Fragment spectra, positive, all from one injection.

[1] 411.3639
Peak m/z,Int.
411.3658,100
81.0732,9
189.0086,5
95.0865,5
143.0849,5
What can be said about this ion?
The ion is C29H47O+. This scan alone may not settle the call. Retention time: 610 s.

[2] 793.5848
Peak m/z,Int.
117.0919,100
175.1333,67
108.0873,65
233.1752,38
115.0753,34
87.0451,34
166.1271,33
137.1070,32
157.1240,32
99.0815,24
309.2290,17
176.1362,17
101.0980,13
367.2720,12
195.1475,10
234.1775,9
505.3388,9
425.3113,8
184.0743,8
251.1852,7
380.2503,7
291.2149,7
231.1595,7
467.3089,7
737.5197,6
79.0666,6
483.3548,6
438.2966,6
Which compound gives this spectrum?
Low-mass fragments fit 137.1070 C8H13N2+, 117.0919 C6H13O2+, 99.0815 C6H11O+, 87.0451 C4H7O2+. Retention time: 590 s.

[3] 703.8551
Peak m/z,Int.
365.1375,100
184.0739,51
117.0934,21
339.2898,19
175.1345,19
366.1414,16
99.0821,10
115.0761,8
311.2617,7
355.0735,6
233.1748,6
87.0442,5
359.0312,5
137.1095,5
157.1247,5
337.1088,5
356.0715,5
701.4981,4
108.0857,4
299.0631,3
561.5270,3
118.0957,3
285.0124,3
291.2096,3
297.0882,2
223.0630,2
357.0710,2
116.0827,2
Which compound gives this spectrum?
Low-mass fragments fit 115.0761 C6H11O2+, 87.0442 C4H7O2+. Retention time: 574 s.

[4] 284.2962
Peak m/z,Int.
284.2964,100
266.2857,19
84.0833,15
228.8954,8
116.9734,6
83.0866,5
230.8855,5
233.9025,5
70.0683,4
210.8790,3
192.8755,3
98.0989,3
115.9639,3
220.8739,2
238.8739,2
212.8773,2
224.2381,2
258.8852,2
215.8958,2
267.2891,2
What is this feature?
Mass differences fit H2O to 266.2857. Fragments: 266.2857 C18H36N+, 224.2381 C15H30N+, 83.0866 C6H11+. Ion C18H38NO+, likely [M+H]+ of C18H37NO; structure open. Retention time: 560 s.

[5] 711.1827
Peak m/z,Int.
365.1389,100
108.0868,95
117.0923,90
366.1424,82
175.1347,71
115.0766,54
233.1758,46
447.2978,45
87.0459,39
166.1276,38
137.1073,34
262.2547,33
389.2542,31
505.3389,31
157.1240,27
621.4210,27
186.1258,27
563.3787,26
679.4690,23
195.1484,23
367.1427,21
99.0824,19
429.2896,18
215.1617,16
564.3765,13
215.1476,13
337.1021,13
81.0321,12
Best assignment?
Low-mass fragments fit 137.1073 C8H13N2+, 115.0766 C6H11O2+. Retention time: 568 s.

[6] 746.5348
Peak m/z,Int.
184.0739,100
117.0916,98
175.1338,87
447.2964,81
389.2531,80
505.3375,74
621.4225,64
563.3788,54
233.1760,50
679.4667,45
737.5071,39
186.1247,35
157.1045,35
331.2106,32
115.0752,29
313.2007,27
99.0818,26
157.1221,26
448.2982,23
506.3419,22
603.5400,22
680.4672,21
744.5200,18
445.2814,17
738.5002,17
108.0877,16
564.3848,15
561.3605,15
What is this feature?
Low-mass fragments fit 117.0916 C6H13O2+. Retention time: 566 s.

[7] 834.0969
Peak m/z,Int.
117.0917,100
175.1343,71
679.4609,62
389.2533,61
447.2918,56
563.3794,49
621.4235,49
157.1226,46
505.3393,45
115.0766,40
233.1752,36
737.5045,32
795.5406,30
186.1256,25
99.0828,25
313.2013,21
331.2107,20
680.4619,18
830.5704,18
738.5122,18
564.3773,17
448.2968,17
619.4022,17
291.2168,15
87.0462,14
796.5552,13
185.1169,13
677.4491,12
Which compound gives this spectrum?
Low-mass fragments fit 117.0917 C6H13O2+, 115.0766 C6H11O2+. Retention time: 603 s.

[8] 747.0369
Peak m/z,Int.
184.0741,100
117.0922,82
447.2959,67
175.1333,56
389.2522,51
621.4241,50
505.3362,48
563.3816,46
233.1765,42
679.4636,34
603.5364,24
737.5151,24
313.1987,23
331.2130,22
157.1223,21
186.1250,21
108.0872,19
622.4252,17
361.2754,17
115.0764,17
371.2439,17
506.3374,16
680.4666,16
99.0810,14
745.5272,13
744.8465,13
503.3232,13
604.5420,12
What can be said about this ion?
Low-mass fragments fit 117.0922 C6H13O2+, 115.0764 C6H11O2+. Retention time: 565 s.

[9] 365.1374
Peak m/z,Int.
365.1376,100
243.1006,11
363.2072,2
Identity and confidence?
Tentative composition C20H22NaO5+. This scan alone may not settle the call. Retention time: 599 s.

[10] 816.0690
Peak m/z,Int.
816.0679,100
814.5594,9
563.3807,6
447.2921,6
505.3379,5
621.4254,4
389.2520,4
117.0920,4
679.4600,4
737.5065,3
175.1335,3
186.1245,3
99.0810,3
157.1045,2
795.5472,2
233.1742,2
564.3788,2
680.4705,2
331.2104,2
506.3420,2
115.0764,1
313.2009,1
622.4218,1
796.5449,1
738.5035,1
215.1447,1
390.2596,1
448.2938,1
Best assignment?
Low-mass fragments fit 117.0920 C6H13O2+, 115.0764 C6H11O2+. Retention time: 590 s.

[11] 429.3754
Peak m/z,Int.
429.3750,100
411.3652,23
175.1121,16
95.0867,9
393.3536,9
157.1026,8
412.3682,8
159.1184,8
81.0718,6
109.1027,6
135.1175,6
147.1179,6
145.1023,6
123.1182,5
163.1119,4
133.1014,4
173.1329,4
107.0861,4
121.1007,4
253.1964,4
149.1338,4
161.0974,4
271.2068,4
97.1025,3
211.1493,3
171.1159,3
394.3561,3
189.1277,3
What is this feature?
Mass differences fit H2O to 411.3652, 2 H2O to 393.3536. [M+H]+ of C29H48O2; a weak lead is CCC(CCC(C)C1CCC2C3C(=O)C=C4CC(O)CCC4(C)C3CCC12C)C(C)C or something close to it. Likely class: Steroids and steroid derivatives. Retention time: 565 s.
Possible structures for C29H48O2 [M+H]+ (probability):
  CCC(CCC(C)C1CCC2C3C(=O)C=C4CC(O)CCC4(C)C3CCC12C)C(C)C: 0.24
  6alpha-hydroxystigmast-4-en-3-one, CCC(CCC(C)C1CCC2C3CC(O)C4=CC(=O)CCC4(C)C3CCC12C)C(C)C: 0.10
  CCC(CCC(C)C1CCC2C3C(C=O)=C4CC(O)CCC4(C)C3CCC12C)C(C)C: 0.05
  something else: 0.61

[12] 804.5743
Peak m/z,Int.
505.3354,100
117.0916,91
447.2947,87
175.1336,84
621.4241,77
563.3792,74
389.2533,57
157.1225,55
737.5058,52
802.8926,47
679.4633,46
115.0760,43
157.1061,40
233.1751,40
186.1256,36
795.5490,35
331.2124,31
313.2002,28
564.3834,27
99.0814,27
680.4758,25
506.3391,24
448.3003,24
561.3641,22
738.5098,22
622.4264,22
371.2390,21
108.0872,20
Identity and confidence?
Low-mass fragments fit 115.0760 C6H11O2+, 99.0814 C6H11O+. Retention time: 590 s.

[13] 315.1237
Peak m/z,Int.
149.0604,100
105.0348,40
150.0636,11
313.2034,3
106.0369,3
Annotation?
[M+H]+ of C18H18O5, probably Diethylene glycol dibenzoate, O=C(OCCOCCOC(=O)c1ccccc1)c1ccccc1. This scan alone may not settle the call. Retention time: 603 s.
Possible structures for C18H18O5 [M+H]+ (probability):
  Diethylene glycol dibenzoate, O=C(OCCOCCOC(=O)c1ccccc1)c1ccccc1: 0.79
  something else: 0.21

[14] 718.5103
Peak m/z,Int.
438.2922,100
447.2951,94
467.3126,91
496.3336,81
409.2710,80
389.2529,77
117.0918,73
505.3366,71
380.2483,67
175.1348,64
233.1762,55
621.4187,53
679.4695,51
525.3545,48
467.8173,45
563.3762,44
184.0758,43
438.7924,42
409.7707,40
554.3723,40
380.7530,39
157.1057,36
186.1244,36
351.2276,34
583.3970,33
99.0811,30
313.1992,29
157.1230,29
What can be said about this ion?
Low-mass fragments fit 157.1230 C9H17O2+, 117.0918 C6H13O2+, 99.0811 C6H11O+. Retention time: 570 s.

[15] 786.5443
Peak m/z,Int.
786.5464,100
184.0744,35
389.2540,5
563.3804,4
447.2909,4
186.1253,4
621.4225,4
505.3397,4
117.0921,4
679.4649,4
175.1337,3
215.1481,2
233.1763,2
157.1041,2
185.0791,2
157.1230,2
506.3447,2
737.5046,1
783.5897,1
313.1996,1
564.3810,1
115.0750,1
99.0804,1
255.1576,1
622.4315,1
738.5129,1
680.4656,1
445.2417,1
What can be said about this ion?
Tentative composition C44H78NNaO7P+. This ion alone may not settle the call. Retention time: 576 s.

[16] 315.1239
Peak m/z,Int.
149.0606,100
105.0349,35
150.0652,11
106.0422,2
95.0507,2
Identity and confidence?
[M+H]+ of C18H18O5; probably Diethylene glycol dibenzoate, O=C(OCCOCCOC(=O)c1ccccc1)c1ccccc1 or a near isomer. Retention time: 576 s.
Possible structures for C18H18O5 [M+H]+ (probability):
  Diethylene glycol dibenzoate, O=C(OCCOCCOC(=O)c1ccccc1)c1ccccc1: 0.42
  something else: 0.58

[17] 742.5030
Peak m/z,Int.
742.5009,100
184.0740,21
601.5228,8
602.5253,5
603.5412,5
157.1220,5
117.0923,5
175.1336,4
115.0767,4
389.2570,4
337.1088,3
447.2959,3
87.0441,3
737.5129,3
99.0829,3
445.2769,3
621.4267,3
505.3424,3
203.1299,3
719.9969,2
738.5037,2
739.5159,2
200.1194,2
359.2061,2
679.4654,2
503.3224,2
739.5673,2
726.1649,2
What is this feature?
Low-mass fragments fit 87.0441 C4H7O2+. Ranked ion formulas (unconfirmed): C47H68NO6+, score 0.11. Retention time: 574 s.

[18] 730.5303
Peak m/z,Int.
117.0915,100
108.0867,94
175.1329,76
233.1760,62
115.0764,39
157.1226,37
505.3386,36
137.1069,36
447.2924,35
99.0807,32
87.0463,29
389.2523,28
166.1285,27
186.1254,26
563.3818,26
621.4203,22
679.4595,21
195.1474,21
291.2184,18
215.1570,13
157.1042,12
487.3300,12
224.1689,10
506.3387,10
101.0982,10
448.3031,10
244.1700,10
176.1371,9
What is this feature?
Low-mass fragments fit 137.1069 C8H13N2+, 115.0764 C6H11O2+. Retention time: 608 s.

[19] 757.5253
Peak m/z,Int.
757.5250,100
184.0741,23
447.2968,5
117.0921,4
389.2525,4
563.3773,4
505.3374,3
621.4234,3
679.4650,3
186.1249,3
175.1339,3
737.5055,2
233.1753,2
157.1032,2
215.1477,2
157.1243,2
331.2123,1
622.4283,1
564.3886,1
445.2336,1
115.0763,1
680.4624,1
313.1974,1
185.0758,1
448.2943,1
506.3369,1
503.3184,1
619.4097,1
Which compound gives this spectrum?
Tentative composition C42H75N2NaO6P+. This ion alone may not settle the call. Retention time: 565 s.

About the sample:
Organism or sample type: Homo sapiens
Instrument: maXis
Preparation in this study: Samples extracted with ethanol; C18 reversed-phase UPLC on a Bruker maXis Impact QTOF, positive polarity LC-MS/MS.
Method: C18 RP-UPLC maXis Impact positive mode
Material: oral cavity swab
Clinical group: healthy late preterm infant
Keywords: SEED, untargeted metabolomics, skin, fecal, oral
